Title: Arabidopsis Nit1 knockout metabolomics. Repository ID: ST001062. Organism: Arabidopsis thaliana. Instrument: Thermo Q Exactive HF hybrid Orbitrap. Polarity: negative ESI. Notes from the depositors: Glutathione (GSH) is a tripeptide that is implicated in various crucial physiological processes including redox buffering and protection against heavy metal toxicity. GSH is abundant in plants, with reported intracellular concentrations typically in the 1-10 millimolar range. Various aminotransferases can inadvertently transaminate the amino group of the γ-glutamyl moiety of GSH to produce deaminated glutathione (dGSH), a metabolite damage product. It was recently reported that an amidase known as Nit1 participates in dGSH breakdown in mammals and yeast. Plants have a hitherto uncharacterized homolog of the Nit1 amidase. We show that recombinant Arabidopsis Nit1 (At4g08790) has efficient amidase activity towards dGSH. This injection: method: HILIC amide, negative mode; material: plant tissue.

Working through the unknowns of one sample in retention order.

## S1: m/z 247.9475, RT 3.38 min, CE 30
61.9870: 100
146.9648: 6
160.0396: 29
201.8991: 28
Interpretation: Reads as inorganic or metal-containing ion. (p = 0.80)

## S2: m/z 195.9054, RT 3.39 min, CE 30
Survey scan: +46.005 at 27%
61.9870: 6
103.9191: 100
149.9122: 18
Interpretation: Reads as inorganic or metal-containing ion. (p = 0.80)

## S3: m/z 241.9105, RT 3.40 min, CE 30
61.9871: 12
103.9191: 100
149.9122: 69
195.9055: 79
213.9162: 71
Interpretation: Reads as inorganic or metal-containing ion. (p = 0.80) The spectrum may be mixed.

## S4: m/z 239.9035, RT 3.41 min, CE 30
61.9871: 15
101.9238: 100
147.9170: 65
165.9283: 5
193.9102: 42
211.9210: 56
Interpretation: Reads as inorganic or metal-containing ion. (p = 0.80)

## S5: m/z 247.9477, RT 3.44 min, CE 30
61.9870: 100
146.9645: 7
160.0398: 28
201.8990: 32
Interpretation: Reads as inorganic or metal-containing ion. (p = 0.80)

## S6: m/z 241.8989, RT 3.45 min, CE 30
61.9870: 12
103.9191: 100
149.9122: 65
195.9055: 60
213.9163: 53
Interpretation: Reads as inorganic or metal-containing ion. (p = 0.80)

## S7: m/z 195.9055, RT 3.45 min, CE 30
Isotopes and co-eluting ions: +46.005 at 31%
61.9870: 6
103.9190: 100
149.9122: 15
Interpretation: Reads as inorganic or metal-containing ion. (p = 0.80)

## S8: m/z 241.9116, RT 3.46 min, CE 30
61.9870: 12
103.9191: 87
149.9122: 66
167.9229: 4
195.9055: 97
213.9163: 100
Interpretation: Reads as inorganic or metal-containing ion. (p = 0.80) The spectrum may be mixed.

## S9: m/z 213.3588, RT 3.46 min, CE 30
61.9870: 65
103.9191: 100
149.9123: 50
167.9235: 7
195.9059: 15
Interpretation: Reads as inorganic or metal-containing ion. (p = 0.80)

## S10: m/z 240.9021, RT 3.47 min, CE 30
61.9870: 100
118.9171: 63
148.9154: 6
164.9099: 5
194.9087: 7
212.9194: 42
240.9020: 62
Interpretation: Reads as inorganic or metal-containing ion. (p = 0.80)

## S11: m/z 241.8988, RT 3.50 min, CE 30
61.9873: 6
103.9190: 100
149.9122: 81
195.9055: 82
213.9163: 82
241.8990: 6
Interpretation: Reads as inorganic or metal-containing ion. (p = 0.80)

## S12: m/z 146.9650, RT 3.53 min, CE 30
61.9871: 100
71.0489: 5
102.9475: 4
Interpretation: Reads as inorganic or metal-containing ion. (p = 0.65)

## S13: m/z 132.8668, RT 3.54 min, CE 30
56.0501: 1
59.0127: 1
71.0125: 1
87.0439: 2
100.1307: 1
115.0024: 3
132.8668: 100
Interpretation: Unknown.

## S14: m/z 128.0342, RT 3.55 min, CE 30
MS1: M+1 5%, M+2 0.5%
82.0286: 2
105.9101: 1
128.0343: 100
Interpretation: Composition C5H6NO3-; not identified further. This scan alone may not settle the call. (p = 0.98).
Assigned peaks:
- 82.0286 C4H4NO- (CH2O2 lost)
- 128.0343 C5H6NO3- precursor

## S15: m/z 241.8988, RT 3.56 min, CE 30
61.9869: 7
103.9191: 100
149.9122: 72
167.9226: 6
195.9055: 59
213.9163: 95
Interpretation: Reads as inorganic or metal-containing ion. (p = 0.80)

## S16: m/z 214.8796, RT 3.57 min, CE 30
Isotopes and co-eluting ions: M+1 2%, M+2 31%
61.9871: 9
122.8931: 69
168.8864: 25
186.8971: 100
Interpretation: Reads as inorganic or metal-containing ion. (p = 0.80)

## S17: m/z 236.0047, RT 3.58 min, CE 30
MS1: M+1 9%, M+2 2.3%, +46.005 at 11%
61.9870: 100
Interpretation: Tentative formulas, best first: C6H6NO9- (score 0.51, explains 83%); C7H10NO4S2- (score 0.48, explains 83%).

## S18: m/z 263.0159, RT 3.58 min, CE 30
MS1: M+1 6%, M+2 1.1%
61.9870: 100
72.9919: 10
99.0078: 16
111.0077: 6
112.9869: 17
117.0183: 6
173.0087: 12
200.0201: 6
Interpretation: Tentative composition C7H7N2O9-. (p = 0.70).
Assigned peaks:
- 72.9919 C2HO3-
- 99.0078 C4H3O3-
- 111.0077 C5H3O3-
- 112.9869 C4HO4-
- 117.0183 C4H5O4-
- 173.0087 C6H5O6- (CH2N2O3 lost)

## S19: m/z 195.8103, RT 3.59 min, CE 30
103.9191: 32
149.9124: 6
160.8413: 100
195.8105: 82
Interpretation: Reads as inorganic or metal-containing ion. This scan alone may not settle the call. (p = 0.78)

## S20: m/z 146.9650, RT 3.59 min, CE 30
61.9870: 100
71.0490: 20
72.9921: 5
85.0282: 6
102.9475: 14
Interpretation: Reads as inorganic or metal-containing ion. This scan alone may not settle the call. (p = 0.78)

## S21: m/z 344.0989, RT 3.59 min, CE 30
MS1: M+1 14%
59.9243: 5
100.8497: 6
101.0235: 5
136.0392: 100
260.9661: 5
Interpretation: Tentative composition C14H18NO9-. This scan alone may not settle the call. (p = 0.69).
Possible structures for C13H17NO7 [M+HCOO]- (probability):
- NC(=O)c1ccc(OC2OC(CO)C(O)C(O)C2O)cc1 0.14
- anthraniloyl-O-glucose, Nc1ccccc1C(=O)OC1OC(CO)C(O)C(O)C1O 0.06
- NC(=O)c1cccc(OC2OC(CO)C(O)C(O)C2O)c1 0.05
- other 0.75
Assigned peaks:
- 101.0235 C4H5O3-
- 136.0392 C7H6NO2-

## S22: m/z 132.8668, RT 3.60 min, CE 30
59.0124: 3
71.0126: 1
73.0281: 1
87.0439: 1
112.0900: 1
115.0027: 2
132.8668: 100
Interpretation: No confident match or formula. The spectrum may be mixed.

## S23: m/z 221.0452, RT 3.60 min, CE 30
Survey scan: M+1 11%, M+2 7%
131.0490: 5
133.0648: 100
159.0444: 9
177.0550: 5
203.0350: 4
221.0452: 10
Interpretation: [M-H]- of C11H10O5, probably 2-Succinylbenzoate, O=C(O)CCC(=O)c1ccccc1C(=O)O. Likely class: Organooxygen compounds. (p = 0.74).
Possible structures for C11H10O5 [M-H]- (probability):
- 2-Succinylbenzoate, O=C(O)CCC(=O)c1ccccc1C(=O)O 0.74
- other 0.26
Assigned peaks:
- 131.0490 C9H7O- (C2H2O4 lost)
- 133.0648 C9H9O- (C2O4 lost)
- 159.0444 C10H7O2- (CH2O3 lost)
- 177.0550 C10H9O3- (CO2 lost)
- 203.0350 C11H7O4- (H2O lost)
- 221.0452 C11H9O5- precursor

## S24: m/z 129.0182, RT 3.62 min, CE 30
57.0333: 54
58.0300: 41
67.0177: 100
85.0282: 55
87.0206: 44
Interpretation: Tentative composition C5H5O4-. (p = 0.59) The spectrum may be mixed.
Assigned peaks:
- 57.0333 C3H5O- (C2O3 lost)
- 67.0177 C4H3O- (CH2O3 lost)
- 85.0282 C4H5O2- (CO2 lost)

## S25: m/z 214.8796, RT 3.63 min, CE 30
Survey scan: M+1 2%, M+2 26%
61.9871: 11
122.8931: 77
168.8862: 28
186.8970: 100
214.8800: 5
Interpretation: Reads as inorganic or metal-containing ion. (p = 0.80)

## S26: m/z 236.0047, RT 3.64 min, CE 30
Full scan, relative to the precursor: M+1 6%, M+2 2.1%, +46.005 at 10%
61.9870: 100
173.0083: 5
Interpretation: Tentative formulas, best first: C6H6NO9- (score 0.59, explains 86%); C7H10NO4S2- (score 0.40, explains 86%).

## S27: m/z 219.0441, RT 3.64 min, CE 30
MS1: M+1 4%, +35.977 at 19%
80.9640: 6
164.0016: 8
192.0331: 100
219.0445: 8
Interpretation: Neutral losses: HCN to 192.0331. Tentative formulas, best first: C7H11N2O4S- (score 0.74, explains 94%); C10H8ClN4- (score 0.26, explains 65%). The first would be C7H12N2O4S as [M-H]-. Under C7H11N2O4S-: main product ions: 192.0331 C6H10NO4S-, 164.0016 C4H6NO4S-, 80.9640 HO3S-.

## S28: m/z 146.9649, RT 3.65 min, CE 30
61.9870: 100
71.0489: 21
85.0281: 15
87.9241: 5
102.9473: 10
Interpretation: Reads as inorganic or metal-containing ion. This scan alone may not settle the call. (p = 0.75) The spectrum may be mixed.

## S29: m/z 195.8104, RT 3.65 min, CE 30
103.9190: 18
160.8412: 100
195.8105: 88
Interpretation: Reads as inorganic or metal-containing ion. This scan alone may not settle the call. (p = 0.78)

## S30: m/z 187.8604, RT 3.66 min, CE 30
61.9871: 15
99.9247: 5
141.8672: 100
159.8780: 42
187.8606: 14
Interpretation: Reads as inorganic or metal-containing ion. (p = 0.80)

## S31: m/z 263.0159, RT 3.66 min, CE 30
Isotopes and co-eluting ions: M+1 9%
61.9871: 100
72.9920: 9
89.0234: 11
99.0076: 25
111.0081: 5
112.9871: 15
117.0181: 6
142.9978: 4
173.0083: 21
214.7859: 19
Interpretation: Tentative composition C7H7N2O9-. (p = 0.70).
Assigned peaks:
- 72.9920 C2HO3-
- 89.0234 C3H5O3-
- 99.0076 C4H3O3-
- 111.0081 C5H3O3-
- 112.9871 C4HO4-
- 117.0181 C4H5O4-
- 142.9978 C5H3O5-
- 173.0083 C6H5O6- (CH2N2O3 lost)

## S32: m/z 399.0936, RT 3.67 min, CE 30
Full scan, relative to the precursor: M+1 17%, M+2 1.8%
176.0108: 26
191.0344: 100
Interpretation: Tentatively Scopolin, COc1cc2ccc(=O)oc2cc1OC1OC(CO)C(O)C(O)C1O or a related isomer (C16H18O9, [M+HCOO]-). (p = 0.56).
Possible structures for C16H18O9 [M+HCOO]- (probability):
- Scopolin, COc1cc2ccc(=O)oc2cc1OC1OC(CO)C(O)C(O)C1O 0.56
- Magnolioside, COc1cc2oc(=O)ccc2cc1OC1OC(CO)C(O)C(O)C1O 0.14
- other 0.30
Assigned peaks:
- 191.0344 C10H7O4-

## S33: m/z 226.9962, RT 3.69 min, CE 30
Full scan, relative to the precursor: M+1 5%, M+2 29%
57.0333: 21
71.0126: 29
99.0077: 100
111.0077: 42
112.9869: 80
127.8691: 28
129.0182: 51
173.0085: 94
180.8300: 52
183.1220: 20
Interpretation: Tentative composition C6H8ClO7-. (p = 0.79).
Possible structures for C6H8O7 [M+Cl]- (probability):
- O=C1OC(C(O)CO)C2(O)OC12O 0.13
- 5-[(1S)-1,2-dihydroxyethyl]-3,3-dihydroxyoxolane-2,4-dione, O=C1OC(C(O)CO)C(=O)C1(O)O 0.12
- other 0.75
Assigned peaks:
- 57.0333 C3H5O-
- 71.0126 C3H3O2-
- 99.0077 C4H3O3-
- 111.0077 C5H3O3-
- 112.9869 C4HO4-
- 129.0182 C5H5O4- (CH3ClO3 lost)
- 173.0085 C6H5O6- (H3ClO lost)

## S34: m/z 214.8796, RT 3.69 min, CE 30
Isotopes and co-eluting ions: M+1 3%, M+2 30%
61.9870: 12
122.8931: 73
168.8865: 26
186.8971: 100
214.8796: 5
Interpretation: Reads as inorganic or metal-containing ion. (p = 0.80)
